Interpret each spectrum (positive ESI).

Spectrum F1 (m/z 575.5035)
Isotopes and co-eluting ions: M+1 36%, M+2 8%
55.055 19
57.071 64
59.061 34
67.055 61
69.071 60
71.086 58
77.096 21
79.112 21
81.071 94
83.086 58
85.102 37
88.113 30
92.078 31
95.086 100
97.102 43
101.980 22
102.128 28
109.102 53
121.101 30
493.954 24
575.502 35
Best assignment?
Ion C37H67O4+, likely [M+H-H2O]+ of C37H68O5; structure open. Likely class: Glycerolipids. Confidence 0.87. RT = 527 s Collision energy 30.
Annotated peaks: 575.502 = C37H67O4+ (precursor) | 121.101 = C9H13+ | 109.102 = C8H13+ | 97.102 = C7H13+ | 95.086 = C7H11+ | 85.102 = C6H13+ | 83.086 = C6H11+ | 81.071 = C6H9+ | 71.086 = C5H11+ | 69.071 = C5H9+ | 67.055 = C5H7+ | 57.071 = C4H9+ | 55.055 = C4H7+

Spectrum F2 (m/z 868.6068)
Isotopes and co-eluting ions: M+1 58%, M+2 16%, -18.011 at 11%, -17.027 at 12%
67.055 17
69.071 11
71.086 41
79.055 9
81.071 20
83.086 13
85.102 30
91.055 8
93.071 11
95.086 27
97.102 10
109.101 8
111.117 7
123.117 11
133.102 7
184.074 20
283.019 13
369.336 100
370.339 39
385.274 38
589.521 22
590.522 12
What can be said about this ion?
Ion formula probably C48H87NO10P+. Confidence 0.51. RT = 527 s Collision energy 30.
Annotated peaks: 589.521 = C38H69O4+ | 184.074 = C5H15NO4P+ | 133.102 = C10H13+ | 123.117 = C9H15+ | 111.117 = C8H15+ | 109.101 = C8H13+ | 97.102 = C7H13+ | 95.086 = C7H11+ | 93.071 = C7H9+ | 91.055 = C7H7+ | 85.102 = C6H13+ | 83.086 = C6H11+ | 81.071 = C6H9+ | 79.055 = C6H7+ | 71.086 = C5H11+ | 69.071 = C5H9+ | 67.055 = C5H7+

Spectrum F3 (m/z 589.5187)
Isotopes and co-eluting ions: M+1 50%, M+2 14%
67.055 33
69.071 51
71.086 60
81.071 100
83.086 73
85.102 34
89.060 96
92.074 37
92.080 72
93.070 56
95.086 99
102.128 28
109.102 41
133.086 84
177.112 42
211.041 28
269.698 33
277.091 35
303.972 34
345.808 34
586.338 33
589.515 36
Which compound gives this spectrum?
Ion formula probably C38H69O4+. Confidence 0.68. RT = 529 s Collision energy 30.
Annotated peaks: 589.515 = C38H69O4+ (precursor) | 109.102 = C8H13+ | 95.086 = C7H11+ | 93.070 = C7H9+ | 85.102 = C6H13+ | 83.086 = C6H11+ | 81.071 = C6H9+ | 71.086 = C5H11+ | 69.071 = C5H9+ | 67.055 = C5H7+

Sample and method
Source: Homo sapiens
Acquired on: Thermo Q Exactive Orbitrap
Genotype: IFITM3 overexpression
Material: cultured cells
Strain: THP1
Sample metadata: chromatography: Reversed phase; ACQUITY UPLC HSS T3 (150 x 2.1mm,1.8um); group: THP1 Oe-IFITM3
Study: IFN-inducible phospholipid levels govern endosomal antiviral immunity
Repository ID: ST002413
